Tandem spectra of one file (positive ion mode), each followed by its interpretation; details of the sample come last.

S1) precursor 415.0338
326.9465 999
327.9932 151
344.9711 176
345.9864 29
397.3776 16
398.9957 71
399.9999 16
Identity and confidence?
Likely inorganic or metal-containing ion. A better scan would help confirm this. Confidence 0.78. It comes off at 58.8 min.

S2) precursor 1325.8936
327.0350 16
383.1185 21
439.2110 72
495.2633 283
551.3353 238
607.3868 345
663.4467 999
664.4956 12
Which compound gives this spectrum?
Composition C84H127O8P2+; not identified further. Another ion of the same compound would help confirm this. Much of the strong signal is not assigned to this ion. It comes off at 58.9 min.

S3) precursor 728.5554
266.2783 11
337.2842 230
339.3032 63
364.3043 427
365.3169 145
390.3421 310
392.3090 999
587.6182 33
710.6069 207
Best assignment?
Best ion formula, uncertain: C41H79NO7P+. Likely class: Glycerophospholipids. A better scan would help confirm this. Confidence 0.84. It comes off at 58.9 min.
Peak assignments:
m/z 339.3032 C25H39+
m/z 365.3169 C20H46O3P+

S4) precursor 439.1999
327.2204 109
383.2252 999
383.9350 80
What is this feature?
Best ion formula, uncertain: C26H32O4P+. A better scan would help confirm this. It comes off at 58.9 min.

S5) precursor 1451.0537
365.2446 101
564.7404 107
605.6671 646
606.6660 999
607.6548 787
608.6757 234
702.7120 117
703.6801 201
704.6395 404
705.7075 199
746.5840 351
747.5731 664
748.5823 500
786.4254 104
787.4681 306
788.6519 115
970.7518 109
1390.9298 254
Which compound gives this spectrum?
Best ion formula, uncertain: C79H154NO17P2+. A better scan would help confirm this. Much of the strong signal is not assigned to this ion. It comes off at 59.0 min.

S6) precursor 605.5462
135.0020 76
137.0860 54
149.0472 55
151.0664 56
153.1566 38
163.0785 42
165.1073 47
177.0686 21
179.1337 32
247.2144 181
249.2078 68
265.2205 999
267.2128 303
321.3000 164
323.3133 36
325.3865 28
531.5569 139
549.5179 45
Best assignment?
Composition C39H73O4+; not identified further. A better scan would help confirm this. It comes off at 59.0 min.

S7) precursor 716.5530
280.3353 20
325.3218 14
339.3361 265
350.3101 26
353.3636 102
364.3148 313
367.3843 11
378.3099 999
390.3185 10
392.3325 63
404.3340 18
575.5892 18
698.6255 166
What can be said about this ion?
Composition C40H79NO7P+; not identified further. A better scan would help confirm this. It comes off at 59.0 min.

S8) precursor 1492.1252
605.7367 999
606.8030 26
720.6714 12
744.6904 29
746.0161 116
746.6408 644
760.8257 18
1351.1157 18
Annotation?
Composition C82H161N2O16P2+; not identified further. Another ion of the same compound would help confirm this. Much of the strong signal is not assigned to this ion. It comes off at 59.1 min.

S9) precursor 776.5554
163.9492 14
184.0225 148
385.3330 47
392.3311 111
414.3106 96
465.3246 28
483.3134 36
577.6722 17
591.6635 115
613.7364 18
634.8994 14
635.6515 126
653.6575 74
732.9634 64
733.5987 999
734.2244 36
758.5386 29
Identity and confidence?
Best ion formula, uncertain: C45H79NO7P+. A better scan would help confirm this. Much of the strong signal is not assigned to this ion. It comes off at 59.3 min.

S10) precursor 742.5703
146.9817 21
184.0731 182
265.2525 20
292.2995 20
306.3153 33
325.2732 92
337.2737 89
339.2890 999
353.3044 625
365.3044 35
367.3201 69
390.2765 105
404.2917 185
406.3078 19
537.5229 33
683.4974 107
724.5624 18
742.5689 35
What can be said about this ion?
Best ion formula, uncertain: C42H81NO7P+. It comes off at 59.3 min.
Peak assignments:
m/z 184.0731 C5H15NO4P+
m/z 325.2732 C20H37O3+
m/z 337.2737 C21H37O3+
m/z 339.2890 C21H39O3+
m/z 353.3044 C22H41O3+
m/z 367.3201 C23H43O3+
m/z 390.2765 C20H41NO4P+
m/z 404.2917 C21H43NO4P+
m/z 683.4974 C39H72O7P+ loss of C3H9N
m/z 742.5689 C42H81NO7P+ precursor

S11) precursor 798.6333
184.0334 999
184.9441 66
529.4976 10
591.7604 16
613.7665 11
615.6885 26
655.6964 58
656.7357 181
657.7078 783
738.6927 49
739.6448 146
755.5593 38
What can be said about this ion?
Best ion formula, uncertain: C46H89NO7P+. A better scan would help confirm this. Much of the strong signal is not assigned to this ion. It comes off at 59.4 min.

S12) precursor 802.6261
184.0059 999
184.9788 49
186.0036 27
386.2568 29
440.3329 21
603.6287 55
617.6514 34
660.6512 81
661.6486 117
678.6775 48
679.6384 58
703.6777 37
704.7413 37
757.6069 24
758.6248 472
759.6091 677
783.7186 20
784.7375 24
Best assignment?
Best ion formula, uncertain: C45H89NO8P+. A better scan would help confirm this. It comes off at 59.6 min.

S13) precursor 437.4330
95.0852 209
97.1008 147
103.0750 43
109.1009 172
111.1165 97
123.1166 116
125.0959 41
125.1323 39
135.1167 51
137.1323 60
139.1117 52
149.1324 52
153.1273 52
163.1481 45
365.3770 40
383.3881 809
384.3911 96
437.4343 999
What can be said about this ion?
Best ion formula, uncertain: C29H57O2+. Another ion of the same compound would help confirm this. Confidence 0.56. It comes off at 59.8 min.
Peak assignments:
m/z 95.0852 C7H11+
m/z 97.1008 C7H13+
m/z 103.0750 C5H11O2+
m/z 109.1009 C8H13+
m/z 111.1165 C8H15+
m/z 123.1166 C9H15+
m/z 125.0959 C8H13O+
m/z 125.1323 C9H17+
m/z 135.1167 C10H15+
m/z 137.1323 C10H17+
m/z 139.1117 C9H15O+
m/z 149.1324 C11H17+
m/z 153.1273 C10H17O+
m/z 163.1481 C12H19+
m/z 365.3770 C25H49O+ loss of C4H8O
m/z 383.3881 C25H51O2+ loss of C4H6
m/z 437.4343 C29H57O2+ precursor

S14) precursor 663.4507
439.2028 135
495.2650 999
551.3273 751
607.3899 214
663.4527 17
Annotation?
Likely Tris(2,4-di-tert-butylphenyl)phosphate, CC(C)(C)c1ccc(OP(=O)(Oc2ccc(C(C)(C)C)cc2C(C)(C)C)Oc2ccc(C(C)(C)C)cc2C(C)(C)C)c(C(C)(C)C)c1 or a close isomer (C42H63O4P, [M+H]+). Likely class: Organic phosphoric acids and derivatives. Confidence 0.75. It comes off at 59.8 min.
Peak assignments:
m/z 439.2028 C26H32O4P+
m/z 495.2650 C30H40O4P+
m/z 551.3273 C34H48O4P+
m/z 607.3899 C38H56O4P+ loss of C4H8
m/z 663.4527 C42H64O4P+ precursor
Structure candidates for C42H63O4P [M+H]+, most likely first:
0.40 Tris(2,4-di-tert-butylphenyl)phosphate, CC(C)(C)c1ccc(OP(=O)(Oc2ccc(C(C)(C)C)cc2C(C)(C)C)Oc2ccc(C(C)(C)C)cc2C(C)(C)C)c(C(C)(C)C)c1
0.04 tris(3,5-ditert-butylphenyl) phosphate, CC(C)(C)c1cc(OP(=O)(Oc2cc(C(C)(C)C)cc(C(C)(C)C)c2)Oc2cc(C(C)(C)C)cc(C(C)(C)C)c2)cc(C(C)(C)C)c1
0.56 other

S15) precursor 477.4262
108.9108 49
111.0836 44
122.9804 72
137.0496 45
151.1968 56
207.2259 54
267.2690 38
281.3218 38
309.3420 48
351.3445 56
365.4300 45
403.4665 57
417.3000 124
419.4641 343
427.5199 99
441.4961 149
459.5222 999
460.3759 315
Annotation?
Best ion formula, uncertain: C29H58NaO3+. Another ion of the same compound would help confirm this. It comes off at 59.9 min.

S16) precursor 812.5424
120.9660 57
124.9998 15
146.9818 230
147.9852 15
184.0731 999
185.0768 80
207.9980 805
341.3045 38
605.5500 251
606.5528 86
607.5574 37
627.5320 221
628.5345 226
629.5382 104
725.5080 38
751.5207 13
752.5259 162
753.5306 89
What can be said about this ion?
Probably PS 38:4, C44H78NO10P, as [M+H]+. Confidence 0.90. It comes off at 59.9 min.
Peak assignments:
m/z 184.0731 C5H15NO4P+
m/z 605.5500 C39H73O4+
m/z 627.5320 C41H71O4+

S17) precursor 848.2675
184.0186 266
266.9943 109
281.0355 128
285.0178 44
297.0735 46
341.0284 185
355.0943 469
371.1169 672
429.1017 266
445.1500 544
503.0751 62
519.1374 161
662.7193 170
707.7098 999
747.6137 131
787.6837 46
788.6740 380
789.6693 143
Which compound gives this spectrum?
Likely siloxane background ion. A better scan would help confirm this. Confidence 0.93. It comes off at 59.9 min.

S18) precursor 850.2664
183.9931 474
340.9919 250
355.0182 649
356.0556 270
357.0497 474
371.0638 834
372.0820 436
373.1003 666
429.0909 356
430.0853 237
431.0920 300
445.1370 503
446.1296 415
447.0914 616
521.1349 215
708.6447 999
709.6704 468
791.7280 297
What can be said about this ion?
Likely siloxane background ion. A better scan would help confirm this. Confidence 0.93. It comes off at 60.0 min.

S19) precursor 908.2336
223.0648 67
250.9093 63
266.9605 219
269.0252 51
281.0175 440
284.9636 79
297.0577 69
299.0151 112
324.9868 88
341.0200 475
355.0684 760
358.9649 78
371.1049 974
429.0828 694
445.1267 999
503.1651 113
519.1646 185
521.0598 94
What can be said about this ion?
Likely siloxane background ion. A better scan would help confirm this. Confidence 0.93. It comes off at 60.0 min.

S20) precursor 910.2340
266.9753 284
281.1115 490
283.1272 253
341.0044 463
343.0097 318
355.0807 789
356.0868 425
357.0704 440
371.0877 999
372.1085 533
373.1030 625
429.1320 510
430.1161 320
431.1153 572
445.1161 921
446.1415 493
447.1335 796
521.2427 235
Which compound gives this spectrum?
Likely siloxane background ion. A better scan would help confirm this. Confidence 0.93. It comes off at 60.0 min.

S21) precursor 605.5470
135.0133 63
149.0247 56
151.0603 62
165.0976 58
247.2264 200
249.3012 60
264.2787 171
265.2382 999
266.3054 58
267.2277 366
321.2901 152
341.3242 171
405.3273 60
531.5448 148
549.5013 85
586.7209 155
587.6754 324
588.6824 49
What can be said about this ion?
Best ion formula, uncertain: C39H73O4+. A better scan would help confirm this. It comes off at 60.1 min.

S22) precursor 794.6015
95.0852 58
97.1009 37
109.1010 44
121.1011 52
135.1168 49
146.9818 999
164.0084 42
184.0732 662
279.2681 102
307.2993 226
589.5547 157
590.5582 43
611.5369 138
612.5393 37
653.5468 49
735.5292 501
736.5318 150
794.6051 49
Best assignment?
Tentatively the lipid PC O-36:2 (C44H86NO7P, [M+Na]+). Confidence 0.66. It comes off at 60.2 min.
Peak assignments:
m/z 95.0852 C7H11+
m/z 109.1010 C8H13+
m/z 121.1011 C9H13+
m/z 135.1168 C10H15+
m/z 146.9818 C2H5NaO4P+
m/z 164.0084 C2H8NNaO4P+
m/z 279.2681 C19H35O+
m/z 307.2993 C21H39O+
m/z 735.5292 C41H77NaO7P+ loss of C3H9N
m/z 794.6051 C44H86NNaO7P+ precursor

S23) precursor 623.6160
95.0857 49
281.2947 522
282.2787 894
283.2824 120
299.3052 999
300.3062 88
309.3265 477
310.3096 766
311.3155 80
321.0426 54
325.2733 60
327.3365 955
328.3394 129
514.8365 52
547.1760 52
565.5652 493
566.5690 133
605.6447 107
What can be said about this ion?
Best ion formula, uncertain: C38H79N4O2+. A better scan would help confirm this. Confidence 0.70. It comes off at 60.3 min.
Peak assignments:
m/z 95.0857 C7H11+
m/z 281.2947 C18H37N2+
m/z 282.2787 C18H36NO+
m/z 299.3052 C18H39N2O+
m/z 309.3265 C20H41N2+
m/z 310.3096 C20H40NO+
m/z 327.3365 C20H43N2O+
m/z 565.5652 C36H73N2O2+ loss of C2H6N2
Structure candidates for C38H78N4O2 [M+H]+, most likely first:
0.27 CCCCCCCCCCCCCCCC(=O)NCCNCCNCCNC(=O)CCCCCCCCCCCCCCC
0.73 other

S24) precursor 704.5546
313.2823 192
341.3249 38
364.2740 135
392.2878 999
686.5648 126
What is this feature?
Composition C39H79NO7P+; not identified further. A better scan would help confirm this. It comes off at 60.3 min.

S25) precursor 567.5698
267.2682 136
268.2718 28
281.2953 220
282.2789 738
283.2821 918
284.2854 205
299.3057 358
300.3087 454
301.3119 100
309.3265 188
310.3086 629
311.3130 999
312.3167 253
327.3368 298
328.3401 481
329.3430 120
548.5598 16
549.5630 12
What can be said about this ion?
Composition C36H73N2O2+; not identified further. What was isolated is the M+2 isotope of that ion. It comes off at 60.3 min.

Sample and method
Organism or sample type: Homo sapiens
Mass spectrometer: LTQ Orbitrap Velos
Treatment: mock infection
Time: 18 hours
Material: Calu-3 2B4 cells
Method: lipidomics, positive mode
Data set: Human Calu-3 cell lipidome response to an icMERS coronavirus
